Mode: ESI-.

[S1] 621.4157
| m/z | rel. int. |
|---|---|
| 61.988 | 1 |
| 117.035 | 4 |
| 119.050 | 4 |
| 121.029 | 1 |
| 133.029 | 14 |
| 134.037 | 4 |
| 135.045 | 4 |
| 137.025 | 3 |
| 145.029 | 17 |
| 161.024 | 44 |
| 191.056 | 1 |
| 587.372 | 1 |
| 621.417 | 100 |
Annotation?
Tentatively CC(C)(O)C1CCC2(CO)CCC3(C)C(CCC4C5(C)CCC(OC(=O)C=Cc6ccc(O)c(O)c6)C(C)(C)C5CCC43C)C12 or a related isomer (C39H58O6, [M-H]-). Class: Prenol lipids. CE 27.5.
Annotated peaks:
m/z 621.417 C39H57O6- (precursor)
m/z 161.024 C9H5O3-
m/z 145.029 C9H5O2-
m/z 137.025 C7H5O3-
m/z 135.045 C8H7O2-
m/z 133.029 C8H5O2-
m/z 119.050 C8H7O-
m/z 117.035 C8H5O-

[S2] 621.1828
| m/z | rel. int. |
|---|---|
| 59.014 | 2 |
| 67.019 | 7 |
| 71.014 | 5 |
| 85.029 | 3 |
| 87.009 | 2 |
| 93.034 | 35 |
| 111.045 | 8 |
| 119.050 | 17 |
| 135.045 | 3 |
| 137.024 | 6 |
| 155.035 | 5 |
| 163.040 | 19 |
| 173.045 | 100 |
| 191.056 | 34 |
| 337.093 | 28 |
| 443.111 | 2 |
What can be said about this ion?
By mass alone: 111.045 C6H7O2-, 93.034 C6H5O-, 67.019 C4H3O-. Ranked ion formulas (unconfirmed): C29H33O15- (96% of fragment height). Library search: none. CE 27.5.

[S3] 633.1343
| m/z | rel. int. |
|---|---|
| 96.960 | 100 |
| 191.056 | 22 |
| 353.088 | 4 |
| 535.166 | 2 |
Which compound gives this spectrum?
Reads as inorganic or metal-containing ion. CE 27.5.

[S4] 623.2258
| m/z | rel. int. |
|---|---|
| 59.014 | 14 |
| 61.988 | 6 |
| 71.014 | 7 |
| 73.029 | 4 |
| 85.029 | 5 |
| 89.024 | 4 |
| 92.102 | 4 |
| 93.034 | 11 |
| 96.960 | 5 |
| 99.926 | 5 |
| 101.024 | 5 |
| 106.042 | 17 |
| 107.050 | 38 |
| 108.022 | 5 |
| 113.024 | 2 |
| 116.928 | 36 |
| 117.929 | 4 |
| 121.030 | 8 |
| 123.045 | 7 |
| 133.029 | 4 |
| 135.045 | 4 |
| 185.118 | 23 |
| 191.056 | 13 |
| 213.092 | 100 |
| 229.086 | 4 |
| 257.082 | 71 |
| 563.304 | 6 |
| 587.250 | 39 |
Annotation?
Losses from the precursor: HCl to 587.250. By mass alone: 123.045 C7H7O2-, 107.050 C7H7O-, 101.024 C4H5O3-, 93.034 C6H5O-, 71.014 C3H3O2-, 59.014 C2H3O2-. No confident formula. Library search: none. CE 27.5.

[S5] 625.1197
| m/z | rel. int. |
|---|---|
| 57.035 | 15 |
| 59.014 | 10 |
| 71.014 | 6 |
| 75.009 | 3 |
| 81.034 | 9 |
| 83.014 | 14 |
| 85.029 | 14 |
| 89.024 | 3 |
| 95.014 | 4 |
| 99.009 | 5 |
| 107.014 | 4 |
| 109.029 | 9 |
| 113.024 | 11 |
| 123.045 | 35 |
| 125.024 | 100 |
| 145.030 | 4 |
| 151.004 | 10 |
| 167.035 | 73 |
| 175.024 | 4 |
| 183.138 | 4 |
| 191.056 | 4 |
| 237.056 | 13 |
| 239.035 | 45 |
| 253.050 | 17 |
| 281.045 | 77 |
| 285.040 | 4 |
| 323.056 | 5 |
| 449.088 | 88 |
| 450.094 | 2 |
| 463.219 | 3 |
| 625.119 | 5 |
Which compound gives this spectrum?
Losses from the precursor: C6H8O6 to 449.088. Ranked ion formulas (unconfirmed): C30H25O15- (100% of fragment height). If right, neutral C30H26O15, [M-H]-. If C30H25O15-: peaks explained: 449.088 C24H17O9-, 323.056 C18H11O6-, 281.045 C16H9O5-, 253.050 C15H9O4-, 237.056 C15H9O3-, 191.056 C7H11O6-, 167.035 C8H7O4-, 125.024 C6H5O3-, 123.045 C7H7O2-, 113.024 C5H5O3-, 109.029 C6H5O2-, 99.009 C4H3O3-, 85.029 C4H5O2-, 83.014 C4H3O2-, 81.034 C5H5O-, 71.014 C3H3O2-, 59.014 C2H3O2-, 57.035 C3H5O-. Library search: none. CE 27.5.

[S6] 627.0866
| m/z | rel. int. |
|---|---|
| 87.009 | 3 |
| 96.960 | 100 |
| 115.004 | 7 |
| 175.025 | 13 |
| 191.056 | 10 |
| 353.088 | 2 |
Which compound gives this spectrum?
By mass alone: 115.004 C4H3O4-. Ranked ion formulas (unconfirmed): C22H27O19S- (95% of fragment height). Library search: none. CE 27.5.

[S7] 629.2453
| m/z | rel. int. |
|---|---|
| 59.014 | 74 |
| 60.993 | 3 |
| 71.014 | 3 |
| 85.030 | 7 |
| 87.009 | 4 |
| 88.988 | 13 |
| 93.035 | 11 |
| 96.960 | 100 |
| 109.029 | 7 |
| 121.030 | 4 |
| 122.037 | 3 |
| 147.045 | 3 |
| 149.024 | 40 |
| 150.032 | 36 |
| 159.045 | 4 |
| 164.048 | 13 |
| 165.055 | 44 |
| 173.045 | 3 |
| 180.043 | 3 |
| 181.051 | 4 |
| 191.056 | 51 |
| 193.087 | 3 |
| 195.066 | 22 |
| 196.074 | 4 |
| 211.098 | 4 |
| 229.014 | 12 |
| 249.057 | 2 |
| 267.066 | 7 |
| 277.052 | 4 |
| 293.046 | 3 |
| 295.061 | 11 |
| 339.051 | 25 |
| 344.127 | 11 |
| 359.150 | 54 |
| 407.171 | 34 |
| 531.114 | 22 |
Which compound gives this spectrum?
Ion C29H41O15-, likely [M+CH3COO]- of C27H38O13; structure open. Class: Lignan glycosides. CE 27.5.
Annotated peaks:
m/z 407.171 C21H27O8-
m/z 359.150 C20H23O6-
m/z 344.127 C19H20O6-•
m/z 339.051 C18H11O7-
m/z 295.061 C17H11O5-
m/z 267.066 C16H11O4-
m/z 195.066 C10H11O4-
m/z 191.056 C7H11O6-
m/z 165.055 C9H9O3-
m/z 164.048 C9H8O3-•
m/z 150.032 C8H6O3-•
m/z 149.024 C8H5O3-
m/z 109.029 C6H5O2-
m/z 93.035 C6H5O-
m/z 88.988 C2HO4-
m/z 85.030 C4H5O2-
m/z 59.014 C2H3O2-
Chance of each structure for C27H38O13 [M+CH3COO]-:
COc1cc(C(O)C(CO)Oc2c(OC)cc(CCCO)cc2OC)ccc1OC1OC(CO)C(O)C(O)C1O (0.49)
other (0.51)

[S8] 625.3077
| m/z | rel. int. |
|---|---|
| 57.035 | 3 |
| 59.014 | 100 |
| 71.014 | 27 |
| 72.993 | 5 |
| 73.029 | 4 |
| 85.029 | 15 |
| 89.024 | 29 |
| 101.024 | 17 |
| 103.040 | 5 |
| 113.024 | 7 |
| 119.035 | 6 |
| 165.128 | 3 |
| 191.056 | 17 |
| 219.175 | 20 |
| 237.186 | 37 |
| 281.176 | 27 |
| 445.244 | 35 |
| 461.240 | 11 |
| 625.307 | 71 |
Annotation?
Losses from the precursor: C6H12O6 to 445.244. Ranked ion formulas (unconfirmed): C28H49O15- (100% of fragment height); C29H53O10S2- (100% of fragment height). If right, neutral C27H48O13, [M+HCOO]-. If C28H49O15-: fragment formulas: 461.240 C22H37O10-, 445.244 C22H37O9-, 281.176 C16H25O4-, 237.186 C15H25O2-, 219.175 C15H23O-, 191.056 C7H11O6-, 119.035 C4H7O4-, 113.024 C5H5O3-, 103.040 C4H7O3-, 101.024 C4H5O3-, 89.024 C3H5O3-, 85.029 C4H5O2-, 73.029 C3H5O2-, 72.993 C2HO3-, 71.014 C3H3O2-, 59.014 C2H3O2-. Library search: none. CE 27.5.

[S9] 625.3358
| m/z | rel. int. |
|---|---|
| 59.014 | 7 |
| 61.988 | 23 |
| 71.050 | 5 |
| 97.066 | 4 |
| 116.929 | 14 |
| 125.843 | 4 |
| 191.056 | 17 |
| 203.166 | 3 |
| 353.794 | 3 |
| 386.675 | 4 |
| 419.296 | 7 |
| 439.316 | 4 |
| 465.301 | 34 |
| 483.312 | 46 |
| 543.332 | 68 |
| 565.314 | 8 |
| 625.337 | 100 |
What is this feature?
Losses from the precursor: C2H4O2 to 565.314. By mass alone: 97.066 C6H9O-, 71.050 C4H7O-, 59.014 C2H3O2-. No confident formula. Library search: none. CE 27.5.

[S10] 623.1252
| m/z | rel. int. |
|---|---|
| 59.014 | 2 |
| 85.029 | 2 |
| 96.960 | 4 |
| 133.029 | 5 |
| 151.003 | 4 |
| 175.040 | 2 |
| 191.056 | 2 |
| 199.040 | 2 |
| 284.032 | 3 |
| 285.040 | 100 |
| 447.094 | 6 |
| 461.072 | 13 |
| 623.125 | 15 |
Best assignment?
Tentatively Luteolin 7-glucuronide-3'-glucoside, O=C(O)C1OC(Oc2cc(O)c3c(=O)cc(-c4ccc(O)c(OC5OC(CO)C(O)C(O)C5O)c4)oc3c2)C(O)C(O)C1O or a related isomer (C27H28O17, [M-H]-). Class: Flavonoids. CE 27.5.
Annotated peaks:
m/z 623.125 C27H27O17- (precursor)
m/z 461.072 C21H17O12-
m/z 447.094 C21H19O11-
m/z 285.040 C15H9O6-
m/z 133.029 C8H5O2-
Chance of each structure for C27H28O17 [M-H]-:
Luteolin 4'-glucoside 7-galacturonide, O=C(O)C1OC(Oc2cc(O)c3c(=O)cc(-c4ccc(OC5OC(CO)C(O)C(O)C5O)c(O)c4)oc3c2)C(O)C(O)C1O (0.30)
O=C(O)C1OC(Oc2cc(-c3cc(=O)c4c(O)cc(OC5OC(CO)C(O)C(O)C5O)cc4o3)ccc2O)C(O)C(O)C1O (0.14)
Luteolin 7-glucuronide-3'-glucoside, O=C(O)C1OC(Oc2cc(O)c3c(=O)cc(-c4ccc(O)c(OC5OC(CO)C(O)C(O)C5O)c4)oc3c2)C(O)C(O)C1O (0.09)
other (0.47)

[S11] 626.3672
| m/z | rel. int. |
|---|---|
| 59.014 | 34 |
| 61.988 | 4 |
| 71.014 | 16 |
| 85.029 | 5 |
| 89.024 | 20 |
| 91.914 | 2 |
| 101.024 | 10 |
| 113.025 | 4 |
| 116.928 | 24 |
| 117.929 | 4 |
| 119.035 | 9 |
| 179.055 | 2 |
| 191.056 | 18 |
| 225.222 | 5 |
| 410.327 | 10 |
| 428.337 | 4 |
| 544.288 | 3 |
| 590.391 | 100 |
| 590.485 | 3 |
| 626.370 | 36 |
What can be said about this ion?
Losses from the precursor: HCl to 590.391. By mass alone: 119.035 C4H7O4-, 101.024 C4H5O3-, 89.024 C3H5O3-, 71.014 C3H3O2-, 59.014 C2H3O2-. No confident formula. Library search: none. CE 27.5.

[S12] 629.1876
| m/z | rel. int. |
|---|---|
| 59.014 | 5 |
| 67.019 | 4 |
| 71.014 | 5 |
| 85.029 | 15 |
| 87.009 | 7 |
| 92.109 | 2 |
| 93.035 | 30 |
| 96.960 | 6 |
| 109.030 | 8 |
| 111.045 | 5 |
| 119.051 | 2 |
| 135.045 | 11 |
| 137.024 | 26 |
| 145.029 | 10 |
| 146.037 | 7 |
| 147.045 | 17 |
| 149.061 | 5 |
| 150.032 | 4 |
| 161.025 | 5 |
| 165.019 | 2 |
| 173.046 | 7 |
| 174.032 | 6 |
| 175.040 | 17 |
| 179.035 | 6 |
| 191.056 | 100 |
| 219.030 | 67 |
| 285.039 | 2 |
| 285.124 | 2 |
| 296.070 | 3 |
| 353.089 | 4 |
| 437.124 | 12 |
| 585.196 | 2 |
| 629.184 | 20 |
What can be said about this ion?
Ranked ion formulas (unconfirmed): C31H33O14- (97% of fragment height). If right, neutral C31H34O14, [M-H]-. If C31H33O14-: assigned ions: 437.124 C24H21O8-, 219.030 C11H7O5-, 191.056 C7H11O6-, 179.035 C9H7O4-, 175.040 C10H7O3-, 173.046 C7H9O5-, 161.025 C9H5O3-, 149.061 C9H9O2-, 147.045 C9H7O2-, 145.029 C9H5O2-, 137.024 C7H5O3-, 135.045 C8H7O2-, 111.045 C6H7O2-, 109.030 C6H5O2-, 93.035 C6H5O-, 87.009 C3H3O3-, 85.029 C4H5O2-, 71.014 C3H3O2-, 59.014 C2H3O2-. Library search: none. CE 27.5.

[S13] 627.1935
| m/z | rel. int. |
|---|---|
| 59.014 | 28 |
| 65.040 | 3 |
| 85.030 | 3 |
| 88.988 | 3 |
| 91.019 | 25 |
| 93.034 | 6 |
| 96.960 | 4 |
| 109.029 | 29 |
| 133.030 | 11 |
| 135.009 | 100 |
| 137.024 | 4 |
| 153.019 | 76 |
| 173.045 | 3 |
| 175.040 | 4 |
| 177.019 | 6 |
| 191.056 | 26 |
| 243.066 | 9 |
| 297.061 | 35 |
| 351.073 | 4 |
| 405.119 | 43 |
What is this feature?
Tentatively O=C(OCc1ccccc1)c1c(OC2OC(CO)C(O)C(O)C2O)cccc1OC1OC(CO)C(O)C(O)C1O or a related isomer (C26H32O14, [M+CH3COO]-). Class: Organooxygen compounds. CE 27.5.
Annotated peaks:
m/z 405.119 C20H21O9-
m/z 351.073 C16H15O9-
m/z 297.061 C13H13O8-
m/z 243.066 C14H11O4-
m/z 191.056 C7H11O6-
m/z 177.019 C9H5O4-
m/z 153.019 C7H5O4-
m/z 137.024 C7H5O3-
m/z 133.030 C8H5O2-
m/z 109.029 C6H5O2-
m/z 93.034 C6H5O-
m/z 59.014 C2H3O2-
Chance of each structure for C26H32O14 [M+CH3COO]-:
O=C(OCc1ccccc1)c1c(OC2OC(CO)C(O)C(O)C2O)cccc1OC1OC(CO)C(O)C(O)C1O (0.38)
other (0.62)

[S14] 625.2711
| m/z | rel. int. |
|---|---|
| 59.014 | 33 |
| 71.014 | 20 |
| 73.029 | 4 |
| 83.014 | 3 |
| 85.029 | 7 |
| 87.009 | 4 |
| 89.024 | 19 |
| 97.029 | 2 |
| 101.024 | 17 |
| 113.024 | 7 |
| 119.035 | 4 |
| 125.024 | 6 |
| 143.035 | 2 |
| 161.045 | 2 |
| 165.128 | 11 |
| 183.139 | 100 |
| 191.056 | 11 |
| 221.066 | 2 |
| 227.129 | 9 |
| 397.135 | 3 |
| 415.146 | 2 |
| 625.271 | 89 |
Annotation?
Best ion formula, uncertain: C27H45O16-. CE 27.5.
Annotated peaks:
m/z 625.271 C27H45O16- (precursor)
m/z 227.129 C12H19O4-
m/z 191.056 C7H11O6-
m/z 183.139 C11H19O2-
m/z 165.128 C11H17O-
m/z 125.024 C6H5O3-
m/z 113.024 C5H5O3-
m/z 101.024 C4H5O3-
m/z 89.024 C3H5O3-
m/z 85.029 C4H5O2-
m/z 73.029 C3H5O2-
m/z 71.014 C3H3O2-
m/z 59.014 C2H3O2-

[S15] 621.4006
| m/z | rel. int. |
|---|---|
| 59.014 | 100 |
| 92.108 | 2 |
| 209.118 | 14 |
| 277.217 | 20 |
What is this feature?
By mass alone: 59.014 C2H3O2-. Ranked ion formulas (unconfirmed): C35H57O9- (75% of fragment height). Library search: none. CE 27.5.

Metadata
Species named by the depositors: Nerium oleander
Acquired on: Q Exactive
Dataset: Reference metabolome of Nerium oleander, several tissues, redundant spectra removed
